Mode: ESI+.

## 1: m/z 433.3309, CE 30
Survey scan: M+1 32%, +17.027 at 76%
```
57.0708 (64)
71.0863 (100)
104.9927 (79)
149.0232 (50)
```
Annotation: Likely formula C27H44O4 ([M+H]+, ion C27H45O4+). Likely class: Benzene and substituted derivatives. RT = 269 s.
Assigned peaks: 149.0232 = C8H5O3+ | 71.0863 = C5H11+ | 57.0708 = C4H9+
Ranked candidates for C27H44O4 [M+H]+: 2-O-decyl 1-O-nonyl benzene-1,2-dicarboxylate, CCCCCCCCCCOC(=O)c1ccccc1C(=O)OCCCCCCCCC, p=0.09 | CC(C)CCCCCCCOC(=O)c1ccccc1C(=O)OCCCCCCC(C)C, p=0.05 | other, p=0.86

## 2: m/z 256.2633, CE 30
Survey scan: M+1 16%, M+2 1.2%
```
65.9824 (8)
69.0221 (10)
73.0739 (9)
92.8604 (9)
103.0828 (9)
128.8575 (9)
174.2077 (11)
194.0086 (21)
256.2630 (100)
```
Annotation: Ion formula probably C16H34NO+. A better scan would help confirm this. RT = 270 s

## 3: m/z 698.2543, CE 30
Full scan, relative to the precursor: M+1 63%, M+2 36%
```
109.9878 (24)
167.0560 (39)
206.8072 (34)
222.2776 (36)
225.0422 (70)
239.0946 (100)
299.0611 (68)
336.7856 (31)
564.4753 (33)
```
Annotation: Likely siloxane background ion. RT = 270 s

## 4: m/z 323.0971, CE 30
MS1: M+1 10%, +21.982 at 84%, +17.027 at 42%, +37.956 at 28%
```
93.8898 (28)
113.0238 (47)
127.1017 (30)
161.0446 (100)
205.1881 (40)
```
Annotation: Ion formula probably C12H19O10+. A better scan would help confirm this. RT = 270 s.
Assigned peaks: 161.0446 = C6H9O5+ (loss of C6H10O5) | 113.0238 = C5H5O3+

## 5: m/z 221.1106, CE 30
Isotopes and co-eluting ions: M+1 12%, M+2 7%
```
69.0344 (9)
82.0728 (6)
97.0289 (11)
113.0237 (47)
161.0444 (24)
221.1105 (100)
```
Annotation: Unassigned. RT = 270 s

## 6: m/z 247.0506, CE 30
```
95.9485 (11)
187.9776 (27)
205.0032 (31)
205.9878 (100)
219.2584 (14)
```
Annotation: Likely inorganic or metal-containing ion. RT = 272 s

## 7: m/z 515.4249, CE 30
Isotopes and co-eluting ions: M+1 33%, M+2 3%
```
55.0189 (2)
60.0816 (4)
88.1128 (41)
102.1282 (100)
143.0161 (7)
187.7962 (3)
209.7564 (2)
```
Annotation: Ranked ion formulas (unconfirmed): C29H59N2O3S+ (score 0.09, explains 88%). RT = 272 s

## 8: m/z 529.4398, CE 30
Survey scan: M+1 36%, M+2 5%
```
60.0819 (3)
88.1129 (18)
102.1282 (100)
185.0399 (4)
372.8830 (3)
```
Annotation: Ranked ion formulas (unconfirmed): C30H61N2O3S+ (score 0.12, explains 91%). RT = 272 s

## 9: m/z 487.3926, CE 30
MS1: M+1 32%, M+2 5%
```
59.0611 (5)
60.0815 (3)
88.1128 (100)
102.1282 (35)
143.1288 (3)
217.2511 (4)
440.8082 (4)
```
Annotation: Ranked ion formulas (unconfirmed): C27H55N2O3S+ (score 0.38, explains 78%). RT = 272 s

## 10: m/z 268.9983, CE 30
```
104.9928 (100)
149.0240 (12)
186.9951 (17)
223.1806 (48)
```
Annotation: Likely salt cluster ion: C6H9O6Na4+. A better scan would help confirm this. The spectrum may be mixed. RT = 273 s

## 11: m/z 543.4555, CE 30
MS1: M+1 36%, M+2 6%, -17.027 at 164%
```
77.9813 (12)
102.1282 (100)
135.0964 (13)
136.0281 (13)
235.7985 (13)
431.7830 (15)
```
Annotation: Ion formula probably C27H63N2O8+. Another ion of the same compound would help confirm this. RT = 273 s.
Assigned peaks: 102.1282 = C6H16N+

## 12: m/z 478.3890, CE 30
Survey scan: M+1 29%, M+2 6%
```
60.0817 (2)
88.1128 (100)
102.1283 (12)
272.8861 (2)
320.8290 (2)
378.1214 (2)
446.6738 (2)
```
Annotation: Ion formula probably C29H52NO4+. Likely class: Steroids and steroid derivatives. RT = 274 s.
Assigned peaks: 102.1283 = C6H16N+ | 88.1128 = C5H14N+

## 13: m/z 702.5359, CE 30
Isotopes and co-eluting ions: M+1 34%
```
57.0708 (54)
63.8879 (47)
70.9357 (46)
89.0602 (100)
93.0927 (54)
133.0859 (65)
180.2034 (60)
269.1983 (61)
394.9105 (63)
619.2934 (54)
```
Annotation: Ion formula probably C35H76NO12+. Much of the strong signal is not assigned to this ion. RT = 274 s

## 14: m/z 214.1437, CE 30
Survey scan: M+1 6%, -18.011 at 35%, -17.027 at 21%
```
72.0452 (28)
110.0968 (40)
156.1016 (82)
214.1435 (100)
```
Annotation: Ion formula probably C11H20NO3+. RT = 274 s.
Assigned peaks: 214.1435 = C11H20NO3+ precursor | 156.1016 = C8H14NO2+ (loss of C3H6O) | 110.0968 = C7H12N+ (loss of C4H8O3) | 72.0452 = C3H6NO+ (loss of C8H14O2)
Ranked candidates for C11H19NO3 [M+H]+: CN1C(C=O)CCC2OC(C)(C)OCC21, p=0.07 | 2-[2-(2-oxopropyl)piperidin-1-yl]propanoic acid, CC(=O)CC1CCCCN1C(C)C(=O)O, p=0.04 | CC1(C)OC2CN3CCCC(O)C3C2O1, p=0.03 | other, p=0.86

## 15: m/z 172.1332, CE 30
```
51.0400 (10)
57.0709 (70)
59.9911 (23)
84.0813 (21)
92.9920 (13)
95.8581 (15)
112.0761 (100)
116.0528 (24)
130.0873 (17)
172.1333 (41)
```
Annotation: Likely formula C9H17NO2 ([M+H]+, ion C9H18NO2+). The spectrum may be mixed. RT = 274 s.
Assigned peaks: 172.1333 = C9H18NO2+ precursor | 130.0873 = C6H12NO2+ (loss of C3H6) | 112.0761 = C6H10NO+ (loss of C3H8O) | 84.0813 = C5H10N+ (loss of C4H8O2) | 57.0709 = C4H9+ (loss of C5H9NO2)

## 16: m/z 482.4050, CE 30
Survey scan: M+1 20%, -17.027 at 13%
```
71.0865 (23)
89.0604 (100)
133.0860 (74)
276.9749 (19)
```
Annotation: Likely formula C25H52O7 ([M+NH4]+, ion C25H56NO7+). Likely class: Organooxygen compounds. A better scan would help confirm this. RT = 275 s.
Assigned peaks: 71.0865 = C5H11+
Ranked candidates for C25H52O7 [M+NH4]+: CCCCCCCCCCCCCOCCOCCOCCOCCOCCOCCO, p=0.43 | other, p=0.57

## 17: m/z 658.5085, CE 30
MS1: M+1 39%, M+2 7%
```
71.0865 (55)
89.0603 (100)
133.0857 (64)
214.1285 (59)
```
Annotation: [M+NH4]+ of C33H68O11; a weak lead is C13-Alcohol-10-ethoxylate, CCCCCCCCCCCCCOCCOCCOCCOCCOCCOCCOCCOCCOCCOCCO or something close to it. RT = 276 s.
Assigned peaks: 133.0857 = C6H13O3+ | 89.0603 = C4H9O2+ | 71.0865 = C5H11+
Ranked candidates for C33H68O11 [M+NH4]+: C13-Alcohol-10-ethoxylate, CCCCCCCCCCCCCOCCOCCOCCOCCOCCOCCOCCOCCOCCOCCO, p=0.38 | CCCCCCCCOCCOCCOCCOCCOCCOCCOCCOCCOCCOCCOCC(C)CC, p=0.05 | CCCCCCCCOCCOCCOCCOCCOCCOCCOCCOCCOCCOCCOCCCCC, p=0.04 | other, p=0.53

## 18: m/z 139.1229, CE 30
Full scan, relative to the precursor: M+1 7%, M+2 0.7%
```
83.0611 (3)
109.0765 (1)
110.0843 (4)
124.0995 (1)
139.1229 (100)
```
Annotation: Likely formula C8H14N2 ([M+H]+, ion C8H15N2+). RT = 276 s.
Assigned peaks: 139.1229 = C8H15N2+ precursor | 109.0765 = C6H9N2+ (loss of C2H6) | 83.0611 = C4H7N2+ (loss of C4H8)

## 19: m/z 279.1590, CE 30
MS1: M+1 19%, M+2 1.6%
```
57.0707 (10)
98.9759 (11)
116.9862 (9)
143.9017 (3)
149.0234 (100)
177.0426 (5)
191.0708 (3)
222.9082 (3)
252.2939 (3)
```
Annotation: Likely formula C16H22O4 ([M+H]+, ion C16H23O4+). Likely class: Benzene and substituted derivatives. RT = 276 s.
Assigned peaks: 149.0234 = C8H5O3+ (loss of C8H18O) | 57.0707 = C4H9+
Ranked candidates for C16H22O4 [M+H]+: MEHP, CCCCC(CC)COC(=O)c1ccccc1C(=O)O, p=0.30 | Dibutyl phthalate, CCCCOC(=O)c1ccccc1C(=O)OCCCC, p=0.08 | Octyl hydrogen phthalate, CCCCCCCCOC(=O)c1ccccc1C(=O)O, p=0.06 | Diisobutyl phthalate, CC(C)COC(=O)c1ccccc1C(=O)OCC(C)C, p=0.04 | other, p=0.52

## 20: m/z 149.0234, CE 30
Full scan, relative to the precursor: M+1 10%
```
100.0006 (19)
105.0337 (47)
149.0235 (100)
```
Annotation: The ion is C8H5O3+. A better scan would help confirm this. RT = 278 s.
Assigned peaks: 149.0235 = C8H5O3+ precursor | 105.0337 = C7H5O+ (loss of CO2)

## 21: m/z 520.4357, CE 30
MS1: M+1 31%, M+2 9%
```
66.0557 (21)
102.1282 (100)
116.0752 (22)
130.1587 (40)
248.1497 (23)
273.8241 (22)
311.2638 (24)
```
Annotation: Unknown. RT = 278 s

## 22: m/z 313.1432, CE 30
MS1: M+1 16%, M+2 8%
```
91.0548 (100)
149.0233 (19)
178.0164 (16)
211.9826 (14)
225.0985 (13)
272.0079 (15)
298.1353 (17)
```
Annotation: [M+H]+ of C19H20O4; a weak lead is Benzyl butyl phthalate, CCCCOC(=O)c1ccccc1C(=O)OCc1ccccc1 or something close to it. Likely class: Benzene and substituted derivatives. RT = 278 s.
Assigned peaks: 149.0233 = C8H5O3+ (loss of C11H16O) | 91.0548 = C7H7+
Ranked candidates for C19H20O4 [M+H]+: Benzyl butyl phthalate, CCCCOC(=O)c1ccccc1C(=O)OCc1ccccc1, p=0.64 | 4-(5-phenylpentoxycarbonyl)benzoic acid, O=C(O)c1ccc(C(=O)OCCCCCc2ccccc2)cc1, p=0.03 | 4-O-benzyl 1-O-butyl benzene-1,4-dicarboxylate, CCCCOC(=O)c1ccc(C(=O)OCc2ccccc2)cc1, p=0.03 | other, p=0.30

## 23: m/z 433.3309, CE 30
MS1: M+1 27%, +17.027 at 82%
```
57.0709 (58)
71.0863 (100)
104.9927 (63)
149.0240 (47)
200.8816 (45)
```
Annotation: Likely formula C27H44O4 ([M+H]+, ion C27H45O4+). Likely class: Benzene and substituted derivatives. RT = 278 s.
Assigned peaks: 149.0240 = C8H5O3+ | 71.0863 = C5H11+ | 57.0709 = C4H9+
Ranked candidates for C27H44O4 [M+H]+: 2-O-decyl 1-O-nonyl benzene-1,2-dicarboxylate, CCCCCCCCCCOC(=O)c1ccccc1C(=O)OCCCCCCCCC, p=0.09 | CC(C)CCCCCCCOC(=O)c1ccccc1C(=O)OCCCCCCC(C)C, p=0.05 | other, p=0.86

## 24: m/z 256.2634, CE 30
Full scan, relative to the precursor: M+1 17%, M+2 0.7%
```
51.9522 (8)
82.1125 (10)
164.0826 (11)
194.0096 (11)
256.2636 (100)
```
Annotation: Ion formula probably C16H34NO+. RT = 279 s

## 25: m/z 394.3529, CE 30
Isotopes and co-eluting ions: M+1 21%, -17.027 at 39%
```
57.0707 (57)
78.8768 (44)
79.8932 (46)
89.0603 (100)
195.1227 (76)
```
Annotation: Likely formula C21H44O5 ([M+NH4]+, ion C21H48NO5+). Likely class: Organooxygen compounds. A better scan would help confirm this. RT = 279 s.
Assigned peaks: 195.1227 = C8H19O5+ (loss of C13H29N) | 57.0707 = C4H9+
Ranked candidates for C21H44O5 [M+NH4]+: 2-[2-[2-(2-tridecoxyethoxy)ethoxy]ethoxy]ethanol, CCCCCCCCCCCCCOCCOCCOCCOCCO, p=0.12 | 2-[2-[2-(2-tridecan-7-yloxyethoxy)ethoxy]ethoxy]ethanol, CCCCCCC(CCCCCC)OCCOCCOCCOCCO, p=0.06 | CCCCCCCCCCCC(C)OCCOCCOCCOCCO (in silico), p=0.04 | other, p=0.78

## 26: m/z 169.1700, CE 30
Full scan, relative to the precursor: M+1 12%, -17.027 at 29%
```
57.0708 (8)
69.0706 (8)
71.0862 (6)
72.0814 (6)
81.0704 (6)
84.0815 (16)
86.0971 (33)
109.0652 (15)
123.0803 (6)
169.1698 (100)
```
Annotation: Likely formula C10H20N2 ([M+H]+, ion C10H21N2+). RT = 280 s.
Assigned peaks: 169.1698 = C10H21N2+ precursor | 86.0971 = C5H12N+ (loss of C5H9N) | 84.0815 = C5H10N+ (loss of C5H11N) | 81.0704 = C6H9+ (loss of C4H12N2) | 72.0814 = C4H10N+ (loss of C6H11N) | 71.0862 = C5H11+ (loss of C5H10N2) | 69.0706 = C5H9+ (loss of C5H12N2) | 57.0708 = C4H9+ (loss of C6H12N2)

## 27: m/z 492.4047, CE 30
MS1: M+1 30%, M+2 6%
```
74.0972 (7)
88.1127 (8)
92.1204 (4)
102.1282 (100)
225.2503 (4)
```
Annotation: Ion formula probably C30H54NO4+. RT = 280 s

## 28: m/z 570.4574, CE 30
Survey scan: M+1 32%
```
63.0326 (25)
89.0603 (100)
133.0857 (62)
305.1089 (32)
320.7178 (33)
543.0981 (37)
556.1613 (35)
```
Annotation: The ion is C29H64NO9+. Likely class: Organooxygen compounds. A better scan would help confirm this. RT = 280 s.
Assigned peaks: 133.0857 = C6H13O3+ | 89.0603 = C4H9O2+

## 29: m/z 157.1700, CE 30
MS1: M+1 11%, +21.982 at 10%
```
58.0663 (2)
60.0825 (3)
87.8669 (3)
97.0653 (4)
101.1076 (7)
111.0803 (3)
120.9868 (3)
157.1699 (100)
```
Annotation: Ion formula probably C9H21N2+. A better scan would help confirm this. RT = 280 s

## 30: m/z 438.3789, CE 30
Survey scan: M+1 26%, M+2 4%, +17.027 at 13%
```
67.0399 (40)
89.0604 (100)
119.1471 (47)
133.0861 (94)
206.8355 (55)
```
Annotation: Likely formula C23H48O6 ([M+NH4]+, ion C23H52NO6+). Likely class: Organooxygen compounds. A better scan would help confirm this. RT = 281 s.
Ranked candidates for C23H48O6 [M+NH4]+: 2-[2-[2-[2-(2-tridecoxyethoxy)ethoxy]ethoxy]ethoxy]ethanol, CCCCCCCCCCCCCOCCOCCOCCOCCOCCO, p=0.30 | other, p=0.70

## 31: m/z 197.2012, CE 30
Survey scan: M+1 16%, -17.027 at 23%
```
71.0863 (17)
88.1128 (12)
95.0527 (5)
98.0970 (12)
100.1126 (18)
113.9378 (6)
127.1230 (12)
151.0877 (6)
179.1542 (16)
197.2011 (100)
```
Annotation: Ion formula probably C12H25N2+. RT = 281 s.
Assigned peaks: 197.2011 = C12H25N2+ precursor | 127.1230 = C7H15N2+ (loss of C5H10) | 100.1126 = C6H14N+ (loss of C6H11N) | 98.0970 = C6H12N+ (loss of C6H13N) | 88.1128 = C5H14N+ (loss of C7H11N) | 71.0863 = C5H11+ (loss of C7H14N2)

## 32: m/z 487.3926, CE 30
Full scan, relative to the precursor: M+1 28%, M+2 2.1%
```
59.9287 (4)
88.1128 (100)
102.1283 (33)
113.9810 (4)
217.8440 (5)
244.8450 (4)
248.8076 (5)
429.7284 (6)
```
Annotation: Ranked ion formulas (unconfirmed): C27H55N2O3S+ (score 0.18, explains 55%). RT = 282 s

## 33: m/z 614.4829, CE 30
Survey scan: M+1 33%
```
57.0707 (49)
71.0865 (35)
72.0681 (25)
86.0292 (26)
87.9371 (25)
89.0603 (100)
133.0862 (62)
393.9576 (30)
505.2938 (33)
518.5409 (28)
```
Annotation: Likely formula C31H64O10 ([M+NH4]+, ion C31H68NO10+). Likely class: Organooxygen compounds. RT = 282 s.
Assigned peaks: 133.0862 = C6H13O3+ | 89.0603 = C4H9O2+ | 71.0865 = C5H11+ | 57.0707 = C4H9+
Ranked candidates for C31H64O10 [M+NH4]+: CCCCCCCCCCCCCOCCOCCOCCOCCOCCOCCOCCOCCOCCO, p=0.48 | other, p=0.52

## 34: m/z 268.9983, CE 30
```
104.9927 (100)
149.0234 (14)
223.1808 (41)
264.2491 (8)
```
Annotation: Likely salt cluster ion: C6H9O6Na4+. A better scan would help confirm this. The spectrum may be mixed. RT = 282 s

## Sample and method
Organism or sample type: Homo sapiens
Mass spectrometer: Thermo Q Exactive Orbitrap
Extract: methanol
Clinical group: maple syrup urine disease
Material: whole blood
Method: reversed-phase C18, positive mode
This injection: disease state: MSUD; sample source: Whole blood
Title: Untargeted lipidomics characterization of blood samples from patients with maple syrup urine disease (MSUD) in comparison to healthy controls
